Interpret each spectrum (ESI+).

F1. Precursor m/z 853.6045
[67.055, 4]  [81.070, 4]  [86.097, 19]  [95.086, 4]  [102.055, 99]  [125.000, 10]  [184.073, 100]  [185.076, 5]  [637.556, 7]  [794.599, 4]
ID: Small ions: 102.055 C4H8NO2+, 86.097 C5H12N+. Retention time: 876 s.

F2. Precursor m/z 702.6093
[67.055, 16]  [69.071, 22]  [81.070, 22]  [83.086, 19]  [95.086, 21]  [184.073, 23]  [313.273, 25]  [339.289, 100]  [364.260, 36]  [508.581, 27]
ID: Small ions: 95.086 C7H11+, 83.086 C6H11+, 81.070 C6H9+, 69.071 C5H9+, 67.055 C5H7+. Retention time: 913 s.

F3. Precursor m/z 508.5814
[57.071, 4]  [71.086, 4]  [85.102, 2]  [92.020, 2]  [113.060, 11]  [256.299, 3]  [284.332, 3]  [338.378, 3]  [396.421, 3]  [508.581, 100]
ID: Ion formula probably C35H74N+. Estimated probability 0.68. Retention time: 929 s.
Ranked candidates for C35H73N [M+H]+: 10% N-hexadecyl-N-methyloctadecan-1-amine, CCCCCCCCCCCCCCCCCCN(C)CCCCCCCCCCCCCCCC; 90% other

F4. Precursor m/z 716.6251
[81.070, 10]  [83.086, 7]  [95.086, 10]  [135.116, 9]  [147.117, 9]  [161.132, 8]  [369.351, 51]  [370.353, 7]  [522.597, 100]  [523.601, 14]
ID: Small ions: 147.117 C11H15+, 95.086 C7H11+, 83.086 C6H11+, 81.070 C6H9+. Retention time: 930 s.

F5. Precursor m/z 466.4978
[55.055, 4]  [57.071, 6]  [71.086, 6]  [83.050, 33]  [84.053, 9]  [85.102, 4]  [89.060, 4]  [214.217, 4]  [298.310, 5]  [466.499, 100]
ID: C31H64NO+; most likely C31H63NO as [M+H]+. No structure assigned. Estimated probability 0.82. Retention time: 938 s.
Ranked candidates for C31H63NO [M+H]+: 24% N-dodecyl-N-octadecylformamide, CCCCCCCCCCCCCCCCCCN(C=O)CCCCCCCCCCCC; 76% other

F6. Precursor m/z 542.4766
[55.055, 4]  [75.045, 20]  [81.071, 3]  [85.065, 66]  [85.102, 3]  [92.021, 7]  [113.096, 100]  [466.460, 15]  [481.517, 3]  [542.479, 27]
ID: Small ions: 113.096 C7H13O+, 85.065 C5H9O+, 75.045 C3H7O2+. Tentative formulas, best first: C32H64NO5+ (64% of fragment height). If right, neutral C32H60O5, [M+NH4]+. Retention time: 956 s.

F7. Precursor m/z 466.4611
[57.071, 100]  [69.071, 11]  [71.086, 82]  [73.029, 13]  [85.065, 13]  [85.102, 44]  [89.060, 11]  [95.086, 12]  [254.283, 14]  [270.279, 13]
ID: Ion formula probably C30H60NO2+. Estimated probability 0.79. Retention time: 970 s.

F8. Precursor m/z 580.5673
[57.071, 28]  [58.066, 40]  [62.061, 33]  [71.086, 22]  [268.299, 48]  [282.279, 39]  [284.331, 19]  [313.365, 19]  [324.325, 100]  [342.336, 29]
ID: Small ions: 71.086 C5H11+. Retention time: 983 s.

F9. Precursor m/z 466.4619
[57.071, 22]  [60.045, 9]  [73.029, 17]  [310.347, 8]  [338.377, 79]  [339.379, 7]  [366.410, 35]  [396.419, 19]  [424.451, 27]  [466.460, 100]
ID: Small ions: 73.029 C3H5O2+. Retention time: 994 s.

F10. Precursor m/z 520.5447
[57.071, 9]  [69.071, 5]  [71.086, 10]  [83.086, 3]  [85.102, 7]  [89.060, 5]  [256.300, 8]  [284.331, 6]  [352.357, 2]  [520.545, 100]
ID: Ion formula probably C35H70NO+. Estimated probability 0.72. Retention time: 1010 s.

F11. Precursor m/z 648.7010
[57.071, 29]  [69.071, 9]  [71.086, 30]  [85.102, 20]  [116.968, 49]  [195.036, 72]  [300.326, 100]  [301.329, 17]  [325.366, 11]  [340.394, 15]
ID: Ion formula probably C44H90NO+. Retention time: 1112 s.

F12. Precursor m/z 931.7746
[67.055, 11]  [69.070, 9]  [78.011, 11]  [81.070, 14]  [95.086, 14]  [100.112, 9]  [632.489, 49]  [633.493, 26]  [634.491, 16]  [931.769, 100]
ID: Composition C59H104NaO6+; not identified further. Class: Glycerolipids. Another ion of the same compound would help confirm this. Estimated probability 0.92. Retention time: 1125 s.

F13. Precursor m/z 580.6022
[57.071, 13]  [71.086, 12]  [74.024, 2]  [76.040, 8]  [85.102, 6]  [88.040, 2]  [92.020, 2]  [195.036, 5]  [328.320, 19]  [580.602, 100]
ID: Ion formula probably C38H78NO2+. Estimated probability 0.82. Retention time: 1126 s.

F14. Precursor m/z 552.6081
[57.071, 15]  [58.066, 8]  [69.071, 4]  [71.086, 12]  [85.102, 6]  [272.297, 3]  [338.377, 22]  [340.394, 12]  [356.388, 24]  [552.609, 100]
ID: C37H78NO+; most likely C37H78NO as [M]+. No structure assigned. Estimated probability 0.85. Retention time: 1159 s.

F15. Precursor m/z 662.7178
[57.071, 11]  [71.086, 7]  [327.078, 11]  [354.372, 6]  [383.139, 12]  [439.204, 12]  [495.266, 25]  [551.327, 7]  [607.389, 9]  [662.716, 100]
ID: Ion formula probably C45H92NO+. Retention time: 1163 s.

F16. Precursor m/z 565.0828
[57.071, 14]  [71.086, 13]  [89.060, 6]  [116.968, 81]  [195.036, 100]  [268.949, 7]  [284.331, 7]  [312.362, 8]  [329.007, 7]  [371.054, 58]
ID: Small ions: 89.060 C4H9O2+, 71.086 C5H11+. Retention time: 1282 s.

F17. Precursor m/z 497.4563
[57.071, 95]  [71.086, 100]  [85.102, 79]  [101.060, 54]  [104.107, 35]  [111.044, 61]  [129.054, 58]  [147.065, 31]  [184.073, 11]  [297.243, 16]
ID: Small ions: 129.054 C6H9O3+, 111.044 C6H7O2+, 101.060 C5H9O2+, 85.102 C6H13+, 71.086 C5H11+. Retention time: 1414 s.

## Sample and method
Sample origin: Homo sapiens
Mass spectrometer: Q-Exactive MS
Study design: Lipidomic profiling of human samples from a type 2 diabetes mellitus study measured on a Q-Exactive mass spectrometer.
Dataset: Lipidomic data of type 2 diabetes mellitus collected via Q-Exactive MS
